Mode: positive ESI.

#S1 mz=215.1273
55.0544 63 C4H7+ (C7H12O4 lost)
67.0178 344 C4H3O+ (C7H16O3 lost)
85.0282 91 C4H5O2+ (C7H14O2 lost)
97.0646 262 C6H9O+ (C5H10O3 lost)
99.0438 61 C5H7O2+ (C6H12O2 lost)
125.0594 999 C7H9O2+ (C4H10O2 lost)
143.0699 527 C7H11O3+ (C4H8O lost)
145.1008 94
172.0964 325
173.0998 94
Interpretation: Likely formula C11H18O4 ([M+H]+, ion C11H19O4+). (p = 0.89). Observed at 5.8 min.

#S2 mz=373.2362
113.0594 999 C6H9O2+
157.1008 451 C12H13+
209.1320 595 C16H17+ (C7H16O4 lost)
223.1476 555 C17H19+ (C6H14O4 lost)
250.2523 349
251.1424 488
263.1789 342 C20H23+ (C3H10O4 lost)
268.2629 305
269.1530 405 C18H21O2+ (C5H12O2 lost)
314.2681 493
Interpretation: Tentative composition C23H33O4+. (p = 0.80). Observed at 5.8 min.

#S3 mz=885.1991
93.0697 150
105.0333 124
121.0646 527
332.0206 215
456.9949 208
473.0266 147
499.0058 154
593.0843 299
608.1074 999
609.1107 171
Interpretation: Fragments with one fitting formula: 121.0646 C8H9O+, 93.0697 C7H9+. Observed at 5.8 min.

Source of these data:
Sample origin: Alternaria
Acquired on: Q Exactive
Run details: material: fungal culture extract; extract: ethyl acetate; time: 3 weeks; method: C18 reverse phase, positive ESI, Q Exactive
Project: Chemical and Genetic Fungal Diversity
Keywords: LCMS, ALTERNARIA
Repository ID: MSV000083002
